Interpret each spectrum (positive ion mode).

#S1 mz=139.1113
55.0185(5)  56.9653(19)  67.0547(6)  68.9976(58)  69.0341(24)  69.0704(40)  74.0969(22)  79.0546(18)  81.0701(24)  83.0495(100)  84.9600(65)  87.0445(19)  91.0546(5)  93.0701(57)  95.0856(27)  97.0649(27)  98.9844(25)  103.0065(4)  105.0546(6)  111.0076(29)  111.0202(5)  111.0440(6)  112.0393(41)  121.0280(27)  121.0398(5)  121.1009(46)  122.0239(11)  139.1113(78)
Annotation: Ion C9H15O+, likely [M+H]+ of C9H14O; structure open. tR 2.1 min.
Chance of each structure for C9H14O [M+H]+: 4% Isophorone, CC1=CC(=O)CC(C)(C)C1; 4% 7-methylocta-1,6-dien-3-one, C=CC(=O)CCC=C(C)C; 3% Trans,cis-2,6-Nonadienal, CCC=CCCC=CC=O; 89% something else
Fragment ions: 55.0185 = C3H3O+; 67.0547 = C5H7+; 69.0341 = C4H5O+; 69.0704 = C5H9+; 79.0546 = C6H7+; 81.0701 = C6H9+; 83.0495 = C5H7O+; 91.0546 = C7H7+; 93.0701 = C7H9+; 95.0856 = C7H11+; 97.0649 = C6H9O+; 121.1009 = C9H13+; 139.1113 = C9H15O+ (precursor)

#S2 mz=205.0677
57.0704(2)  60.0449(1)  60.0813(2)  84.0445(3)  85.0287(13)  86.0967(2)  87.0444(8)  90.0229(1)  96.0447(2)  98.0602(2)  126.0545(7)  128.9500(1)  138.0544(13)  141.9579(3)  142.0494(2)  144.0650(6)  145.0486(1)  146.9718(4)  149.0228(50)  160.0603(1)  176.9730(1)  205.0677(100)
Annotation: Tentative composition C6H14NaO6+. A better scan would help confirm this. tR 2.1 min.

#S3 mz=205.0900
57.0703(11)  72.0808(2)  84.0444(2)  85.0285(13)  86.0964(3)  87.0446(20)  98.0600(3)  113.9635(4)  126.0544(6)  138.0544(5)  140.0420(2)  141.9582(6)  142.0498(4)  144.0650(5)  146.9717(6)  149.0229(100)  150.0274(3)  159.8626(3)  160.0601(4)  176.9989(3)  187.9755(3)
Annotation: Fragments with one fitting formula: 87.0446 C4H7O2+, 85.0285 C4H5O2+, 57.0703 C4H9+. tR 2.1 min.

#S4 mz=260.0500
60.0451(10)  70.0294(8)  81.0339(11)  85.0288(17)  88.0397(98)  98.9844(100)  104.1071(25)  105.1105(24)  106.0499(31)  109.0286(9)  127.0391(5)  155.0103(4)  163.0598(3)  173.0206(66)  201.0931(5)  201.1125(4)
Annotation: Fragments with one fitting formula: 106.0499 C3H8NO3+, 88.0397 C3H6NO2+, 81.0339 C5H5O+, 70.0294 C3H4NO+, 60.0451 C2H6NO+. tR 2.1 min.

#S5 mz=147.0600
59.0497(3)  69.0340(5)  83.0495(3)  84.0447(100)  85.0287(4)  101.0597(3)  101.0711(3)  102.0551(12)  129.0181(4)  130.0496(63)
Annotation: Fragments with one fitting formula: 84.0447 C4H6NO+, 69.0340 C4H5O+. Often a marker: 84.0447 (glutamate or glutamine fragment); isomers are possible. tR 2.1 min.

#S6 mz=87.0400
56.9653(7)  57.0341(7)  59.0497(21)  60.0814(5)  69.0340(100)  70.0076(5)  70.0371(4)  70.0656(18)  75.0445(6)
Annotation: Unassigned. tR 2.1 min.

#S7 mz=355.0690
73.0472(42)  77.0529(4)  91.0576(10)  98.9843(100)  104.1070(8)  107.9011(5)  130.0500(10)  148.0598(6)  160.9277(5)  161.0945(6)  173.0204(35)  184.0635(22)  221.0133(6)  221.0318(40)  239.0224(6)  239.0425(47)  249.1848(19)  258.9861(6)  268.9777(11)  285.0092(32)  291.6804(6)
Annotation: Reads as siloxane background ion. A better scan would help confirm this. tR 2.1 min.

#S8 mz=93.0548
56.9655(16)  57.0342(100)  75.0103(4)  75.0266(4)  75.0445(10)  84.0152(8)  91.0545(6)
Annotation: Tentative composition C3H9O3+. This spectrum alone may not be enough to confirm it. tR 2.1 min.
Chance of each structure for C3H8O3 [M+H]+: 19% Glycerol, OCC(O)CO; 4% propane-1,1,2-triol, CC(O)C(O)O; 77% something else
Fragment ions: 57.0342 = C3H5O+; 75.0445 = C3H7O2+

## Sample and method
The study covers: Bacteria, Fungi
MS platform: Q Exactive Plus
Material: building material coupon swab
Setting: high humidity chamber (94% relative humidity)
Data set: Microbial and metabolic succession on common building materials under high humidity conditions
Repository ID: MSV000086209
